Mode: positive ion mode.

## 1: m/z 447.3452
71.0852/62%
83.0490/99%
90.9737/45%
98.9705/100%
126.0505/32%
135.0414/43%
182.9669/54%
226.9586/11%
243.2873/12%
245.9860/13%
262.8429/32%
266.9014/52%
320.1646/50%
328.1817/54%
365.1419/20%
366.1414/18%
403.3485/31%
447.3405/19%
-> Formula: undetermined. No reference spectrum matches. RT 22.7 min.

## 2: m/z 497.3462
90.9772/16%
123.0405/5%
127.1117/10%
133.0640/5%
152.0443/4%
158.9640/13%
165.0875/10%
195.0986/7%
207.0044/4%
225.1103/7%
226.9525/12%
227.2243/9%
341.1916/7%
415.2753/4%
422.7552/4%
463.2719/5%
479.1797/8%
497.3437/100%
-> Formula: undetermined. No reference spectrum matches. RT 21.3 min.

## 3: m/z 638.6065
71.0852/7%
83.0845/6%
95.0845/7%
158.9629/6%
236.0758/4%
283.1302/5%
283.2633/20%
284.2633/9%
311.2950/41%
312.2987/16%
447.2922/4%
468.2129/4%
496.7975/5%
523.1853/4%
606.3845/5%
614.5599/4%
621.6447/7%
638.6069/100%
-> Best ion formula, uncertain: C40H80NO4+. Confidence 0.79. RT 21.7 min.

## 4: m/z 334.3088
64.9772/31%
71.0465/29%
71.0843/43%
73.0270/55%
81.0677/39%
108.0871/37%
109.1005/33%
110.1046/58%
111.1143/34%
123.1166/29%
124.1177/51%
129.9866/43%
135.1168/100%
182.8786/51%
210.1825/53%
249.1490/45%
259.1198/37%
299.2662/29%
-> Formula: undetermined. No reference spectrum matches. RT 21.8 min.

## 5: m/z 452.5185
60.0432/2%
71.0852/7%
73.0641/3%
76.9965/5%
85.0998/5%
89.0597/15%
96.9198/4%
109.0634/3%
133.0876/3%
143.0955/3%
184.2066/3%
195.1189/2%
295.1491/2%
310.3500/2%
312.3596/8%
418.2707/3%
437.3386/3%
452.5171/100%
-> Best ion formula, uncertain: C31H66N+. RT 20.3 min.

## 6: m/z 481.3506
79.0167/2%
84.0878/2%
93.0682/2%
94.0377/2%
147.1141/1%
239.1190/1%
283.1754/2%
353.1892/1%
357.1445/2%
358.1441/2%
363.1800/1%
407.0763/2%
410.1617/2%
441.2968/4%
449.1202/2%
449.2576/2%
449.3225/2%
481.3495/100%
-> Neutral losses: CH4O to 449.3225. Formula: undetermined. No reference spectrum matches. RT 22.1 min.

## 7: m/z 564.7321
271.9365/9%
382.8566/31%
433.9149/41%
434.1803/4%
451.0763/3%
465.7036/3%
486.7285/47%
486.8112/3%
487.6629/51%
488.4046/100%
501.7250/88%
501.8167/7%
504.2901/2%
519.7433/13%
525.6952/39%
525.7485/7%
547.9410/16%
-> Likely inorganic or metal-containing ion. Confidence 0.65. RT 23.3 min.

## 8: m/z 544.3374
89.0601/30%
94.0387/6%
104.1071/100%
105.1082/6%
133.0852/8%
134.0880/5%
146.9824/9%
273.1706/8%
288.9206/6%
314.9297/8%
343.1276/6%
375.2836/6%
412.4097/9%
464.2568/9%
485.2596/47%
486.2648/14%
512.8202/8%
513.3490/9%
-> Probably LPC 18:1, C26H52NO7P, as [M+Na]+. Confidence 0.75. RT 20.6 min.

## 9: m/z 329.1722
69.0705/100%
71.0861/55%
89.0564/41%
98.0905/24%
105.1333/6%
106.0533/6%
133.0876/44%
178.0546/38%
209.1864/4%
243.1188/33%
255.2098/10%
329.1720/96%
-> Formula: undetermined. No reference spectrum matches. RT 20.4 min.

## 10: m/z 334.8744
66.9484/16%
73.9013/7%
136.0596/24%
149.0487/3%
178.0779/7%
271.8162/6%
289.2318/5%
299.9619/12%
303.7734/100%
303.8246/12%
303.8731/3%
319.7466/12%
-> Likely inorganic or metal-containing ion. Confidence 0.65. RT 23.9 min.

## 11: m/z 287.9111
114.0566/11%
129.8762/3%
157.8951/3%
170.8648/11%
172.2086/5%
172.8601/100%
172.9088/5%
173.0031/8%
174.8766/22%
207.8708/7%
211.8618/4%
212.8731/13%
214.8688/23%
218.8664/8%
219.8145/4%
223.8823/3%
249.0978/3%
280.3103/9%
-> Likely inorganic or metal-containing ion. Confidence 0.65. RT 23.4 min.

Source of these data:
Sample origin: Homo sapiens
Mass spectrometer: 6540 Q-TOF LC/MS
Sample metadata: material: MAIT cells (CD161+ TCR Va7.2+), intracellular extract; time: 16 h; treatment: anti-CD3/CD28 antibodies
Title: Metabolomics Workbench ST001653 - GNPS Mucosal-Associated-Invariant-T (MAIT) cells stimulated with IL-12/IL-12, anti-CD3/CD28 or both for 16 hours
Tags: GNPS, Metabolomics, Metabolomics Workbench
